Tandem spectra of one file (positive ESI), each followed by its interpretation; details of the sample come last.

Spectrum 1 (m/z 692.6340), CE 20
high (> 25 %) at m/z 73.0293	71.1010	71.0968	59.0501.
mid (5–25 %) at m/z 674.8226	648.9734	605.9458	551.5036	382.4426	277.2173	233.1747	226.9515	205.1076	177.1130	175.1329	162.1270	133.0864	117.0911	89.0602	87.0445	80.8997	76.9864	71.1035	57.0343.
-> Best ion formula, uncertain: C47H82NO2+. This scan alone may not settle the call. Much of the strong signal is not assigned to this ion. RT = 19.9 min

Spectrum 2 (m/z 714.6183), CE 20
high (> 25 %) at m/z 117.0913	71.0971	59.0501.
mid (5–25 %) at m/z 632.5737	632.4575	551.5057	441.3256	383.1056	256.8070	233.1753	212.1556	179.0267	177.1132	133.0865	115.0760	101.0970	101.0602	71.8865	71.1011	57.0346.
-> Best ion formula, uncertain: C47H81NNaO2+. This ion alone may not settle the call. Much of the strong signal is not assigned to this ion. RT = 20.0 min

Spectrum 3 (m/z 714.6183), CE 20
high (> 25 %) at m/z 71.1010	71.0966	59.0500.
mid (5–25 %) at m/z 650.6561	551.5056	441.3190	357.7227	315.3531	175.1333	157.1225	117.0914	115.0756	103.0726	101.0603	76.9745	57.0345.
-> Best ion formula, uncertain: C47H81NNaO2+. This ion alone may not settle the call. Much of the strong signal is not assigned to this ion. RT = 20.6 min

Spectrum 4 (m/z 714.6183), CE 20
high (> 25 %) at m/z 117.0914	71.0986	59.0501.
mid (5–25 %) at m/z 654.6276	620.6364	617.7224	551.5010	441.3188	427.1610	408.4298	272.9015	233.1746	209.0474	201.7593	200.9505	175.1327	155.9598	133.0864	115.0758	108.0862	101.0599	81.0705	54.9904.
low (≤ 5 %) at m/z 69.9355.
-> Best ion formula, uncertain: C47H81NNaO2+. This ion alone may not settle the call. Much of the strong signal is not assigned to this ion. RT = 21.5 min

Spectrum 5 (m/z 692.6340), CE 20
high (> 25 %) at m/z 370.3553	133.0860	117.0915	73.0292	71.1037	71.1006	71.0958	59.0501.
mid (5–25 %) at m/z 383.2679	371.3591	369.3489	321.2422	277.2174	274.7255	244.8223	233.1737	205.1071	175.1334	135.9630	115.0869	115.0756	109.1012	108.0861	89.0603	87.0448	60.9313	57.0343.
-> Best ion formula, uncertain: C47H82NO2+. This scan alone may not settle the call. Much of the strong signal is not assigned to this ion. RT = 21.6 min

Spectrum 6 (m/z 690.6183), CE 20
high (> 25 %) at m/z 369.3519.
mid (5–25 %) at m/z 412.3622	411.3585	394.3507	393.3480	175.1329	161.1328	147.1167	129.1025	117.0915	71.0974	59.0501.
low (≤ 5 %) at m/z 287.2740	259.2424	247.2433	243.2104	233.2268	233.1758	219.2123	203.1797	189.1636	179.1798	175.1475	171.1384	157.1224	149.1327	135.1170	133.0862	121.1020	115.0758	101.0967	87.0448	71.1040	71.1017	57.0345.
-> Probably CE 20:4, C47H76O2, as [M+NH4]+. RT = 21.7 min.
Peaks:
- 411.3585 C29H47O+
- 394.3507 C28H44N+
- 393.3480 C29H45+
- 369.3519 C27H45+
- 171.1384 C10H19O2+
- 161.1328 C12H17+
- 147.1167 C11H15+
- 117.0915 C6H13O2+
- 115.0758 C6H11O2+
- 59.0501 C3H7O+

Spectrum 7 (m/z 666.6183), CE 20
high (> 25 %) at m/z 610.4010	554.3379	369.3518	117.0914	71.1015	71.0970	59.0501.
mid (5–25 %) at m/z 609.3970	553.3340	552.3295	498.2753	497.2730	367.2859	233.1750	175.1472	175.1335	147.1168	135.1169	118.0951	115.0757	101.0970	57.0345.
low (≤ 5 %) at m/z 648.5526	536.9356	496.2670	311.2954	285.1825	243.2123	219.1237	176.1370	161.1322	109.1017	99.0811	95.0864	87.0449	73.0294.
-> Best ion formula, uncertain: C45H80NO2+. Much of the strong signal is not assigned to this ion. RT = 23.0 min

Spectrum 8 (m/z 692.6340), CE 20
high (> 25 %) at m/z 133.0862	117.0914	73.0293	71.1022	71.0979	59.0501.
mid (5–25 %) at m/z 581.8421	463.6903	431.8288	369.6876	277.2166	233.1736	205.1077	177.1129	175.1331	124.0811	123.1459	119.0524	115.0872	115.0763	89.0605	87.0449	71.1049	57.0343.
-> Best ion formula, uncertain: C47H82NO2+. Much of the strong signal is not assigned to this ion. RT = 23.0 min

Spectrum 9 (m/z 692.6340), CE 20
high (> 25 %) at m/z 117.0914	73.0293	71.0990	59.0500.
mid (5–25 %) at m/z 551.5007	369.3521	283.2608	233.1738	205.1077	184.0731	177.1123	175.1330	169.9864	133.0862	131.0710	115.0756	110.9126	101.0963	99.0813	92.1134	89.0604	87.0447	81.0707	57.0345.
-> Best ion formula, uncertain: C47H82NO2+. Likely class: Steroids and steroid derivatives. This scan alone may not settle the call. RT = 23.6 min.
Peaks:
- 369.3521 C27H45+
- 283.2608 C18H35O2+
- 117.0914 C6H13O2+
- 115.0756 C6H11O2+
- 101.0963 C6H13O+
- 99.0813 C6H11O+
- 87.0447 C4H7O2+
- 81.0707 C6H9+
- 73.0293 C3H5O2+
- 59.0500 C3H7O+
- 57.0345 C3H5O+

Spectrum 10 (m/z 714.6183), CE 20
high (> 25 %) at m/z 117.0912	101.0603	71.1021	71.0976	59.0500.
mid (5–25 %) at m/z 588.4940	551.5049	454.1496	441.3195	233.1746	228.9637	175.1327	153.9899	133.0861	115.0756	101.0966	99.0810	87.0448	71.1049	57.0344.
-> Best ion formula, uncertain: C47H81NNaO2+. This ion alone may not settle the call. RT = 23.8 min.
Peaks:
- 117.0912 C6H13O2+
- 115.0756 C6H11O2+
- 101.0966 C6H13O+
- 101.0603 C5H9O2+
- 99.0810 C6H11O+
- 87.0448 C4H7O2+
- 59.0500 C3H7O+
- 57.0344 C3H5O+

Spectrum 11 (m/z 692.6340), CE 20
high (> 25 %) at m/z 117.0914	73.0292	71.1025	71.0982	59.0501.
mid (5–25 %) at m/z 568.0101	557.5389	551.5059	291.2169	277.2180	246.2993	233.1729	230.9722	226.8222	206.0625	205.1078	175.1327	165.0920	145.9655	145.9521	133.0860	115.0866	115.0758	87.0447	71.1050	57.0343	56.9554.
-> Best ion formula, uncertain: C47H82NO2+. This scan alone may not settle the call. RT = 24.2 min

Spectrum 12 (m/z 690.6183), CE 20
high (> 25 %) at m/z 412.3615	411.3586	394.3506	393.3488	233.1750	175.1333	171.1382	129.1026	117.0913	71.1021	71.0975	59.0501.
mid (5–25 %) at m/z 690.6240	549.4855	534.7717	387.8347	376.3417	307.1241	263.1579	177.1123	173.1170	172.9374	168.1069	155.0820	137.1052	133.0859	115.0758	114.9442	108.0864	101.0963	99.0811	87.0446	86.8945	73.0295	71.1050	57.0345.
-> Best ion formula, uncertain: C45H81NNaO2+. This ion alone may not settle the call. RT = 24.8 min.
Peaks:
- 690.6240 C45H81NNaO2+ precursor
- 412.3615 C28H46NO+
- 394.3506 C28H44N+
- 171.1382 C10H19O2+
- 117.0913 C6H13O2+
- 115.0758 C6H11O2+
- 101.0963 C6H13O+
- 99.0811 C6H11O+
- 87.0446 C4H7O2+
- 73.0295 C3H5O2+
- 59.0501 C3H7O+
- 57.0345 C3H5O+

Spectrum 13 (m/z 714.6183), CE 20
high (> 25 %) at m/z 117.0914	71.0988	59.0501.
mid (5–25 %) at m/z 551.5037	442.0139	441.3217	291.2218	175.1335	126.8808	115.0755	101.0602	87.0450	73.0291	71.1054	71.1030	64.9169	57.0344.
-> Best ion formula, uncertain: C47H81NNaO2+. This ion alone may not settle the call. Much of the strong signal is not assigned to this ion. RT = 24.9 min

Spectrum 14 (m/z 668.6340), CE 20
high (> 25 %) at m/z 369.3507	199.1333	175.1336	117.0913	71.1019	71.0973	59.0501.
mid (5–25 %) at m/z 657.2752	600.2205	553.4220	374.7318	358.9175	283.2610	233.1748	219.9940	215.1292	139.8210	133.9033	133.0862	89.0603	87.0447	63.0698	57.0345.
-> Composition C45H82NO2+; not identified further. This scan alone may not settle the call. Much of the strong signal is not assigned to this ion. RT = 25.0 min

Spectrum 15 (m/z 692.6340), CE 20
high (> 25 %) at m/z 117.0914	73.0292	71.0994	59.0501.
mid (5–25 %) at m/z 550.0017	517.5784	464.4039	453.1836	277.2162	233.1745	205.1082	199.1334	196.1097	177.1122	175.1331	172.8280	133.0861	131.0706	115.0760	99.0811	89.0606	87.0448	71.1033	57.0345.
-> Best ion formula, uncertain: C47H82NO2+. RT = 25.3 min

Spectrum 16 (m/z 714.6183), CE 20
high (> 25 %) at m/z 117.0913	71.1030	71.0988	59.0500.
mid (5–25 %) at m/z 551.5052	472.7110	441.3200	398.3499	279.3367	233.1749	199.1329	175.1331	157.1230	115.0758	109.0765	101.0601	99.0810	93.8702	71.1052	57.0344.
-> Best ion formula, uncertain: C47H81NNaO2+. This ion alone may not settle the call. RT = 25.5 min.
Peaks:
- 117.0913 C6H13O2+
- 115.0758 C6H11O2+
- 101.0601 C5H9O2+
- 99.0810 C6H11O+
- 59.0500 C3H7O+
- 57.0344 C3H5O+

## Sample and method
Species: Homo sapiens
Acquired on: Thermo Q Exactive Plus Orbitrap
This injection: clinical group: lean; material: adipose tissue; depot location: Visceral
Project: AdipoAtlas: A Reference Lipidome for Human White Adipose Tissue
